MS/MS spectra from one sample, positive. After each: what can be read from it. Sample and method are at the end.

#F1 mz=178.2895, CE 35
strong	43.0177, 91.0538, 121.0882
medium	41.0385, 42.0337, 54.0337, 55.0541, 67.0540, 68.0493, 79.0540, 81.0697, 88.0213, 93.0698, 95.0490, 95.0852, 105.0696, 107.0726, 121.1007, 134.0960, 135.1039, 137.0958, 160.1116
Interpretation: Unassigned. Retention time: 680 s.

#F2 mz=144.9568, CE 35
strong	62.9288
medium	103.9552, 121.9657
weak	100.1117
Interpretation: Likely inorganic or metal-containing ion. Estimated probability 0.80. The spectrum may be mixed. Retention time: 676 s.

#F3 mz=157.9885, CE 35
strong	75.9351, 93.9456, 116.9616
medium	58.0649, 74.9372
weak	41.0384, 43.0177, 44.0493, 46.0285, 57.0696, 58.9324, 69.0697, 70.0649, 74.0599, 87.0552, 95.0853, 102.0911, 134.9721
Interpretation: Likely inorganic or metal-containing ion. Estimated probability 0.80. Retention time: 679 s.

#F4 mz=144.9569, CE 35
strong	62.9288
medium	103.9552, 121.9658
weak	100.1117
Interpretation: Likely inorganic or metal-containing ion. Estimated probability 0.80. The spectrum may be mixed. Retention time: 679 s.

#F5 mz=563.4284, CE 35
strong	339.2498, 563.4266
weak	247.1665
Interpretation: Best ion formula, uncertain: C32H60NaO6+. Estimated probability 0.60. Retention time: 680 s.
Annotated peaks: 563.4266 C32H60NaO6+ precursor | 339.2498 C18H36NaO4+ | 247.1665 C14H24NaO2+

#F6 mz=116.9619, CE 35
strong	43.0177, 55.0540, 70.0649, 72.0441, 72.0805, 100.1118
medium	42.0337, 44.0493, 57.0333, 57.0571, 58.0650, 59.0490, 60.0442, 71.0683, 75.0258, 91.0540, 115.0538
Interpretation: Unassigned. Retention time: 677 s.

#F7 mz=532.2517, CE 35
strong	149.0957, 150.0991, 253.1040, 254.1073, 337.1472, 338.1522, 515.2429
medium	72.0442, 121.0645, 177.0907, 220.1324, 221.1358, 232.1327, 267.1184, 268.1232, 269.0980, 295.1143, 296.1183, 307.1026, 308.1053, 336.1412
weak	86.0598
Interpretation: By mass alone: 149.0957 C10H13O+, 121.0645 C8H9O+, 86.0598 C4H8NO+, 72.0442 C3H6NO+. Retention time: 678 s.

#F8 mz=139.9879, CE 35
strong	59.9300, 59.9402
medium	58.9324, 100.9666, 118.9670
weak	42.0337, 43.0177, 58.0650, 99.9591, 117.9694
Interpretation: Likely inorganic or metal-containing ion. Estimated probability 0.80. Retention time: 679 s.

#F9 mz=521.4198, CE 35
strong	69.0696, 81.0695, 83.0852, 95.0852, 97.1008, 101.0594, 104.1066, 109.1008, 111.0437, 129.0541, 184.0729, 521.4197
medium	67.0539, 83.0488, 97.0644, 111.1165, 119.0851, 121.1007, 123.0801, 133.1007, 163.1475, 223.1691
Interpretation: By mass alone: 163.1475 C12H19+, 133.1007 C10H13+, 129.0541 C6H9O3+, 123.0801 C8H11O+, 121.1007 C9H13+, 119.0851 C9H11+, 111.1165 C8H15+, 111.0437 C6H7O2+, 109.1008 C8H13+, 104.1066 C5H14NO+, 101.0594 C5H9O2+, 97.1008 C7H13+, 97.0644 C6H9O+, 95.0852 C7H11+, 83.0852 C6H11+, 83.0488 C5H7O+, 81.0695 C6H9+, 69.0696 C5H9+, 67.0539 C5H7+. Commonly read as 104.1066 (choline), though other structures fit. Retention time: 677 s.

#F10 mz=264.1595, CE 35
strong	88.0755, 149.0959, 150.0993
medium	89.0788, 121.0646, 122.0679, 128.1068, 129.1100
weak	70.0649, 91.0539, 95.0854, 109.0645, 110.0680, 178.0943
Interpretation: Ion C15H22NO3+, likely [M+H]+ of C15H21NO3; structure open. Estimated probability 0.96. Retention time: 680 s.
Annotated peaks: 149.0959 C10H13O+ | 128.1068 C7H14NO+ | 121.0646 C8H9O+ | 109.0645 C7H9O+ | 88.0755 C4H10NO+ | 70.0649 C4H8N+
Candidates for C15H21NO3 [M+H]+, with the chance of each: 1-(4-methoxyphenyl)-2-methyl-2-morpholin-4-ylpropan-1-one, COc1ccc(C(=O)C(C)(C)N2CCOCC2)cc1: 27% | 1-(3-methoxyphenyl)-2-methyl-2-morpholin-4-ylpropan-1-one, COc1cccc(C(=O)C(C)(C)N2CCOCC2)c1: 5% | 2-(4-methoxyphenyl)-2-methyl-1-morpholin-4-ylpropan-1-one, COc1ccc(C(C)(C)C(=O)N2CCOCC2)cc1: 4% | something else: 64%

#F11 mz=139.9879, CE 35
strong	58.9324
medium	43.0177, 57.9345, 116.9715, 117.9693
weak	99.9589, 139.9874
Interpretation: Likely inorganic or metal-containing ion. Estimated probability 0.80. Retention time: 680 s.

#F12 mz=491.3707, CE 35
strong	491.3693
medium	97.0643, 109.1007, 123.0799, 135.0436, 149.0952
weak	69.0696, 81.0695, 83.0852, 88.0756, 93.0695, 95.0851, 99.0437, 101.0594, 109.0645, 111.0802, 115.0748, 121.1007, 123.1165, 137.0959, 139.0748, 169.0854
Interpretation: By mass alone: 169.0854 C9H13O3+, 149.0952 C10H13O+, 139.0748 C8H11O2+, 137.0959 C9H13O+, 123.1165 C9H15+, 123.0799 C8H11O+, 121.1007 C9H13+, 115.0748 C6H11O2+, 111.0802 C7H11O+, 109.1007 C8H13+, 109.0645 C7H9O+, 101.0594 C5H9O2+, 99.0437 C5H7O2+, 97.0643 C6H9O+, 95.0851 C7H11+, 93.0695 C7H9+, 88.0756 C4H10NO+, 83.0852 C6H11+, 81.0695 C6H9+, 69.0696 C5H9+. Retention time: 676 s.

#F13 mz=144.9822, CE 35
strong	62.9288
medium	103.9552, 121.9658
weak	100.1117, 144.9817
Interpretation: Likely inorganic or metal-containing ion. Estimated probability 0.80. Retention time: 678 s.

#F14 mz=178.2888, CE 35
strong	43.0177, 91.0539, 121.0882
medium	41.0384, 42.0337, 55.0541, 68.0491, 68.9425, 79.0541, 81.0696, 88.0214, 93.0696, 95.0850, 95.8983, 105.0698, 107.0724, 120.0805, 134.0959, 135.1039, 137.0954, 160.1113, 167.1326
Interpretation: Not annotated. Retention time: 676 s.

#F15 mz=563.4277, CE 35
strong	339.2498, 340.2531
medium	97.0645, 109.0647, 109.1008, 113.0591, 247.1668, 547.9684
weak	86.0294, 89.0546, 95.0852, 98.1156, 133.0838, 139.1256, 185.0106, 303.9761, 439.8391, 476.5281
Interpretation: Ion C32H60NaO6+, likely [M+Na]+ of C32H60O6; structure open. Another ion of the same compound would help confirm this. Estimated probability 0.71. Retention time: 677 s.
Annotated peaks: 339.2498 C18H36NaO4+ | 247.1668 C14H24NaO2+ | 113.0591 C6H9O2+ | 109.1008 C8H13+ | 109.0647 C7H9O+ | 97.0645 C6H9O+ | 95.0852 C7H11+

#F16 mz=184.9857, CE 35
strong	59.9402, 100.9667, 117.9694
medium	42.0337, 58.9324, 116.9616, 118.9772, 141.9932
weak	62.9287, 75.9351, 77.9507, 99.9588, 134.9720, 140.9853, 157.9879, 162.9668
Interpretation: Likely inorganic or metal-containing ion. Estimated probability 0.80. Retention time: 678 s.

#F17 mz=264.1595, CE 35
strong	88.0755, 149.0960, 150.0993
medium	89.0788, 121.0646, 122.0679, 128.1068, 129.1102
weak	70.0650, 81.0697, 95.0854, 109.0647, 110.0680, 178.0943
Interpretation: Ion C15H22NO3+, likely [M+H]+ of C15H21NO3; structure open. Much of the strong signal is not assigned to this ion. Retention time: 676 s.

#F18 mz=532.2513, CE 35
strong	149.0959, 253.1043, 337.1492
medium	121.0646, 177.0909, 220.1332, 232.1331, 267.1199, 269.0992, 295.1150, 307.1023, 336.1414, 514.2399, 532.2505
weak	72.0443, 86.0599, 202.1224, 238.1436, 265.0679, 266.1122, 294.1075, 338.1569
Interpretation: Formula candidates: C26H39NNaO9+ 0.77. If right, neutral C26H39NO9, [M+Na]+. If C26H39NNaO9+: assigned ions: 514.2399 C26H37NNaO8+, 338.1569 C15H25NNaO6+, 337.1492 C14H25O9+, 336.1414 C15H23NNaO6+, 307.1023 C12H19O9+, 295.1150 C13H20NaO6+, 269.0992 C11H18NaO6+, 267.1199 C12H20NaO5+, 265.0679 C11H14NaO6+, 253.1043 C11H18NaO5+, 238.1436 C13H20NO3+, 232.1331 C14H18NO2+, 220.1332 C13H18NO2+, 202.1224 C13H16NO+, 177.0909 C11H13O2+, 149.0959 C10H13O+, 121.0646 C8H9O+, 86.0599 C4H8NO+. Losses from the precursor: H2O to 514.2399. Retention time: 677 s.

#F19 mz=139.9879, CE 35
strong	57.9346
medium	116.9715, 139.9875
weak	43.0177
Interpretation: Likely inorganic or metal-containing ion. Estimated probability 0.80. Retention time: 678 s.

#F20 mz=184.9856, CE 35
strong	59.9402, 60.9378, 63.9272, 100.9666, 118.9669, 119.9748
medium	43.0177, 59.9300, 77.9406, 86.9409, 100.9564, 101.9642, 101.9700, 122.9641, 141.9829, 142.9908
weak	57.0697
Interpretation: Likely inorganic or metal-containing ion. Estimated probability 0.80. Retention time: 675 s.

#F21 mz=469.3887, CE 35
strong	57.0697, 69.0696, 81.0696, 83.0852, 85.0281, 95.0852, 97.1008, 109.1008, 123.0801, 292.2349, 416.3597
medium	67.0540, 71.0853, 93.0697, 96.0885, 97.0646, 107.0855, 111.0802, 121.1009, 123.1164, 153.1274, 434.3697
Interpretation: By mass alone: 123.1164 C9H15+, 123.0801 C8H11O+, 121.1009 C9H13+, 111.0802 C7H11O+, 109.1008 C8H13+, 107.0855 C8H11+, 97.1008 C7H13+, 97.0646 C6H9O+, 95.0852 C7H11+, 93.0697 C7H9+, 85.0281 C4H5O2+, 83.0852 C6H11+, 81.0696 C6H9+, 71.0853 C5H11+, 69.0696 C5H9+, 67.0540 C5H7+, 57.0697 C4H9+. Retention time: 676 s.

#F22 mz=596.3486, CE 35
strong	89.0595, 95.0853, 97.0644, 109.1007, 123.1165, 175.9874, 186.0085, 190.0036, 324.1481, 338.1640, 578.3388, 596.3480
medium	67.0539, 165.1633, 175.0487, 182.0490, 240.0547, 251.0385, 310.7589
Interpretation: By mass alone: 165.1633 C12H21+, 123.1165 C9H15+, 109.1007 C8H13+, 97.0644 C6H9O+, 95.0853 C7H11+, 89.0595 C4H9O2+, 67.0539 C5H7+. Commonly read as 89.0595 (polyethylene glycol unit), though other structures fit. Retention time: 676 s.

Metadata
Sample origin: Homo sapiens
Instrument: Thermo Orbitrap Fusion Lumos Tribrid
Material: bone marrow serum
Treatment: CD19 CAR T cell therapy
Clinical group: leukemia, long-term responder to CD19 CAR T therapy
Time: day 28 after CAR T infusion
Method: reversed-phase positive
This injection: sample source: Bone marrow serum
Study: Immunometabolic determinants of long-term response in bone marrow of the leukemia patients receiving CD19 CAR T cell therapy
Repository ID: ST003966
